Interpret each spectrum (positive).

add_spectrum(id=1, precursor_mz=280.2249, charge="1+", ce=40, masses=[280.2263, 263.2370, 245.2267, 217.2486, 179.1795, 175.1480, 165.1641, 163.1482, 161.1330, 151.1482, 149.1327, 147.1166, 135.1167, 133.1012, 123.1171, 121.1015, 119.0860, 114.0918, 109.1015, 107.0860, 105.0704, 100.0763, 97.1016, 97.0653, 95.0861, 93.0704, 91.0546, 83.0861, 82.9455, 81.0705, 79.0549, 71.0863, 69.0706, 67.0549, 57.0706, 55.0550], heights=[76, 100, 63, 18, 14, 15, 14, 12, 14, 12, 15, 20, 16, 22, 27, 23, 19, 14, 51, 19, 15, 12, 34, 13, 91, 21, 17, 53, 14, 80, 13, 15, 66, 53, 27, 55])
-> Tentative composition C15H31NNaO2+. (p = 0.63) The spectrum may be mixed. tR 8.2 min.
Peak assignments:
55.0550 C4H7+
57.0706 C4H9+
67.0549 C5H7+
69.0706 C5H9+
71.0863 C5H11+
79.0549 C6H7+
81.0705 C6H9+
83.0861 C6H11+
91.0546 C7H7+
93.0704 C7H9+
95.0861 C7H11+
97.0653 C6H9O+
97.1016 C7H13+
100.0763 C5H10NO+
105.0704 C8H9+
107.0860 C8H11+
109.1015 C8H13+
114.0918 C6H12NO+
119.0860 C9H11+
121.1015 C9H13+
123.1171 C9H15+
133.1012 C10H13+
135.1167 C10H15+
147.1166 C11H15+
149.1327 C11H17+
151.1482 C11H19+
161.1330 C12H17+
163.1482 C12H19+
165.1641 C12H21+
175.1480 C13H19+
179.1795 C13H23+
280.2263 C15H31NNaO2+ precursor

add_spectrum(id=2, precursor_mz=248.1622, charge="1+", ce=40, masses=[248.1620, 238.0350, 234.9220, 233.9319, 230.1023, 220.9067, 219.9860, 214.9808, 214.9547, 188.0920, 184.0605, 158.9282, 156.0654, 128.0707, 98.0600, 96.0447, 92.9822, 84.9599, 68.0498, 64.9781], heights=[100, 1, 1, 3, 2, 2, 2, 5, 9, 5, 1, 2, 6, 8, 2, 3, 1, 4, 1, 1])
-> Small ions: 96.0447 C5H6NO+, 68.0498 C4H6N+. Formula: undetermined. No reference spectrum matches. The spectrum may be mixed. tR 8.2 min.

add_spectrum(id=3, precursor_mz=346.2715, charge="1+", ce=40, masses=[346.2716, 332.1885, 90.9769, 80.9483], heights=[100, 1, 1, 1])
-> Ion formula C20H37NNaO2+; adduct and structure open. Another ion of the same compound would help confirm this. tR 8.2 min.

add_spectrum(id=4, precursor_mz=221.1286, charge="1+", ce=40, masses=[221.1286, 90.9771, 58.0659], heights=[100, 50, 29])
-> Ion formula C12H17N2O2+; adduct and structure open. The spectrum may be mixed. tR 8.2 min.

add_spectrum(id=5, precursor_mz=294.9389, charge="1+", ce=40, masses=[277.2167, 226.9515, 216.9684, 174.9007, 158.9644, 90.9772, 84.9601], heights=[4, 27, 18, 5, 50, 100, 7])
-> Likely inorganic or metal-containing ion. (p = 0.80) The spectrum may be mixed. tR 8.2 min.

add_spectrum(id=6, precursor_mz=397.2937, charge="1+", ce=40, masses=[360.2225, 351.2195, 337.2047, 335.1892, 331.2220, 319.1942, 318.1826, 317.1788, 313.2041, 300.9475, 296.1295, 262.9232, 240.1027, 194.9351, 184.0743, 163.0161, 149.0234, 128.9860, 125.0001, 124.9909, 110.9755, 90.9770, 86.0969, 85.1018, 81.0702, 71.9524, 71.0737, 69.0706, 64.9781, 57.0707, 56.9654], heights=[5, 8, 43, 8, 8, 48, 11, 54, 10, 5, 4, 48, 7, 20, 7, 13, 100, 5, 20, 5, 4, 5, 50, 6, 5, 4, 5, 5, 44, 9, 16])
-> Small ions: 86.0969 C5H12N+, 85.1018 C6H13+, 81.0702 C6H9+, 69.0706 C5H9+, 57.0707 C4H9+. Formula: undetermined. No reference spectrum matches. tR 8.2 min.

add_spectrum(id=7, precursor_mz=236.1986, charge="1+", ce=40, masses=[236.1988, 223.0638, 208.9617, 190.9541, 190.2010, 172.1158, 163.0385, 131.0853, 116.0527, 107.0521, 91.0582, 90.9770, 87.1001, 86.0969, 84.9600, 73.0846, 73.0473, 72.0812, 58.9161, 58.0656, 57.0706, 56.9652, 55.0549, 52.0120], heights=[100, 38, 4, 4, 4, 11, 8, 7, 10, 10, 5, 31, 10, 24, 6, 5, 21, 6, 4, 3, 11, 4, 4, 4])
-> Ion formula C13H27NNaO+; adduct and structure open. Another ion of the same compound would help confirm this. tR 8.2 min.

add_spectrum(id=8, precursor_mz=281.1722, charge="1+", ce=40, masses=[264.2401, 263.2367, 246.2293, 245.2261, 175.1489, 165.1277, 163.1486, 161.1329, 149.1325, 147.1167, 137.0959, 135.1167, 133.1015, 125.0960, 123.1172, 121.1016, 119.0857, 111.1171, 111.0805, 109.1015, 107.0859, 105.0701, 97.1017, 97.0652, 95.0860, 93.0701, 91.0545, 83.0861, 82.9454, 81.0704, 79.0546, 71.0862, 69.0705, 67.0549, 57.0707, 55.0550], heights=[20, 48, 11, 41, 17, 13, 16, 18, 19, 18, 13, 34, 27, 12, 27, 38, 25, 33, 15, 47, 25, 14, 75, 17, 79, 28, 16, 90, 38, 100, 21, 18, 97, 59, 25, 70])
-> Small ions: 123.1172 C9H15+, 111.1171 C8H15+, 109.1015 C8H13+, 97.1017 C7H13+, 97.0652 C6H9O+, 95.0860 C7H11+, 83.0861 C6H11+, 81.0704 C6H9+, 79.0546 C6H7+, 71.0862 C5H11+, 69.0705 C5H9+, 67.0549 C5H7+, 57.0707 C4H9+, 55.0550 C4H7+. Formula candidates: C14H24F3O2+ (86% of fragment height). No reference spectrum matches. The spectrum may be mixed. tR 8.3 min.

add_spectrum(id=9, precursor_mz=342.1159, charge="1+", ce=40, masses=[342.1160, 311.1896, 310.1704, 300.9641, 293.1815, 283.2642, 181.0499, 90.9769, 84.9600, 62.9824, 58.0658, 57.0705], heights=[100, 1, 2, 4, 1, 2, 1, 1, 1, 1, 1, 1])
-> Small ions: 58.0658 C3H8N+, 57.0705 C4H9+. Formula: undetermined. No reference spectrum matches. tR 8.3 min.

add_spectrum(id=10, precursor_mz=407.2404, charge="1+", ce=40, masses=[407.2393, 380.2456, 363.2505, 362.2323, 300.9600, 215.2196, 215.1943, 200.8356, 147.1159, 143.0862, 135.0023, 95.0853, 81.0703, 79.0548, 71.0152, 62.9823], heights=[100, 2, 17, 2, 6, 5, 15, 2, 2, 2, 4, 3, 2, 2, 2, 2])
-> Losses from the precursor: CO2 to 363.2505. Small ions: 143.0862 C11H11+, 95.0853 C7H11+, 81.0703 C6H9+, 79.0548 C6H7+. Formula: undetermined. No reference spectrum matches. tR 8.3 min.

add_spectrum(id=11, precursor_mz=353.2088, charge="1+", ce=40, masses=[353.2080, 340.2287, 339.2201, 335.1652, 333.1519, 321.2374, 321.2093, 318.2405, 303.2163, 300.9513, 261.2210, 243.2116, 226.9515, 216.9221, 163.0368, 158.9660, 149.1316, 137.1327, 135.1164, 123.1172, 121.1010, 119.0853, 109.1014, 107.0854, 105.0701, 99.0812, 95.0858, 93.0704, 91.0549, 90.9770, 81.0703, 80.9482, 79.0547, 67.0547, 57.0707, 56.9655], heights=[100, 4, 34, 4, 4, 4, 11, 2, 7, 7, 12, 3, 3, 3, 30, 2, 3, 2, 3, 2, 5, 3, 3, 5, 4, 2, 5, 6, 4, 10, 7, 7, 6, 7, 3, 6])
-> Small ions: 137.1327 C10H17+, 135.1164 C10H15+, 123.1172 C9H15+, 121.1010 C9H13+, 119.0853 C9H11+, 109.1014 C8H13+, 107.0854 C8H11+, 105.0701 C8H9+, 99.0812 C6H11O+, 95.0858 C7H11+, 93.0704 C7H9+, 91.0549 C7H7+, 81.0703 C6H9+, 79.0547 C6H7+, 67.0547 C5H7+, 57.0707 C4H9+. Formula: undetermined. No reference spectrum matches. The spectrum may be mixed. tR 8.3 min.

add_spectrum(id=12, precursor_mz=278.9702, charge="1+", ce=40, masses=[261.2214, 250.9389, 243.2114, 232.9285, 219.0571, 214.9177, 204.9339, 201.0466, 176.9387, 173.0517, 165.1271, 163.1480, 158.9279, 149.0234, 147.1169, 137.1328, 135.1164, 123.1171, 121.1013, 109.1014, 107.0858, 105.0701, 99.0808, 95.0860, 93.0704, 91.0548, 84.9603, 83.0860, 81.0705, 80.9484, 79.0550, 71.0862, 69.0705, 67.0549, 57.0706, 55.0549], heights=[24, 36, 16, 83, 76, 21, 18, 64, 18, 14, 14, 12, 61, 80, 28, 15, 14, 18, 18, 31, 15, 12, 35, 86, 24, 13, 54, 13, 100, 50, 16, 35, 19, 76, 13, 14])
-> Losses from the precursor: C2H4 to 250.9389, C2H6O to 232.9285. Small ions: 71.0862 C5H11+, 69.0705 C5H9+, 67.0549 C5H7+, 57.0706 C4H9+, 55.0549 C4H7+. Formula: undetermined. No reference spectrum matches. The spectrum may be mixed. tR 8.3 min.

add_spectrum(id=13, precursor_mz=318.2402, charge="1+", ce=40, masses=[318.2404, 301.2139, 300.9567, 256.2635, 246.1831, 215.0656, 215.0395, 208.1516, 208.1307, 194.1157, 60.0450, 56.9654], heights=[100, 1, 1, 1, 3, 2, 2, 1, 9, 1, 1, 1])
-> Small ions: 60.0450 C2H6NO+. Formula candidates: C18H33NNaO2+ (54% of fragment height). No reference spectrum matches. tR 8.3 min.

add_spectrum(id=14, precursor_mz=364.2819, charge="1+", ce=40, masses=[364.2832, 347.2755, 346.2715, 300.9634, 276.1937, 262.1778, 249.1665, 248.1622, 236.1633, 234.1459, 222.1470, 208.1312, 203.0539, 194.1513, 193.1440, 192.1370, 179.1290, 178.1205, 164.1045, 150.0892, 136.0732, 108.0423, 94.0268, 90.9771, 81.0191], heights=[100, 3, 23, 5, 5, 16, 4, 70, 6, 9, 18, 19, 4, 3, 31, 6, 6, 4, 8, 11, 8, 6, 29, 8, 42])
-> Losses from the precursor: H2O to 346.2715. Formula candidates: C20H39NNaO3+ (93% of fragment height). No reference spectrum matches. tR 8.3 min.

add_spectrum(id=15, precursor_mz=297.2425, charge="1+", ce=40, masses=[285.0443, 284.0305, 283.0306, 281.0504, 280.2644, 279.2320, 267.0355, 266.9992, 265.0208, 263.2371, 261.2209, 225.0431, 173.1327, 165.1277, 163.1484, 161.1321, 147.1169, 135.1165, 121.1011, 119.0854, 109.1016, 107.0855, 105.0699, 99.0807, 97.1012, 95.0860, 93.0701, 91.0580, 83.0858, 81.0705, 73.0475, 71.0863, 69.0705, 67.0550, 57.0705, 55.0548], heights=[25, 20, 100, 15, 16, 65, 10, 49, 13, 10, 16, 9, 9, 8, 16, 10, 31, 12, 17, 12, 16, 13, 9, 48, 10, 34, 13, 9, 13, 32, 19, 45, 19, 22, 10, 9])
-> Tentative composition C18H33O3+. (p = 0.55). tR 8.3 min.
Peak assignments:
55.0548 C4H7+
57.0705 C4H9+
67.0550 C5H7+
69.0705 C5H9+
71.0863 C5H11+
81.0705 C6H9+
83.0858 C6H11+
93.0701 C7H9+
95.0860 C7H11+
97.1012 C7H13+
99.0807 C6H11O+
105.0699 C8H9+
107.0855 C8H11+
109.1016 C8H13+
119.0854 C9H11+
121.1011 C9H13+
135.1165 C10H15+
147.1169 C11H15+
161.1321 C12H17+
163.1484 C12H19+
165.1277 C11H17O+
261.2209 C18H29O+ (2 H2O lost)
279.2320 C18H31O2+ (H2O lost)

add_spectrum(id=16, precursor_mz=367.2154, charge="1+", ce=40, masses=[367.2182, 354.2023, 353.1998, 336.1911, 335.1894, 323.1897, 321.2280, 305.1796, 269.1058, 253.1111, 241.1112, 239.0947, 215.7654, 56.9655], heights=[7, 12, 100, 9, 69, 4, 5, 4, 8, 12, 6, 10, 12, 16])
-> Losses from the precursor: CH4O to 335.1894. Formula candidates: C17H35O6S+ (61% of fragment height). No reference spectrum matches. The spectrum may be mixed. tR 8.3 min.

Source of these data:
Source: Triticum aestivum
MS platform: Thermo Q Exactive HF-X Orbitrap
Material: grain
Method: positive polarity, C18
Strain: Zhengmai 7698
Extract: 80% methanol
Sample: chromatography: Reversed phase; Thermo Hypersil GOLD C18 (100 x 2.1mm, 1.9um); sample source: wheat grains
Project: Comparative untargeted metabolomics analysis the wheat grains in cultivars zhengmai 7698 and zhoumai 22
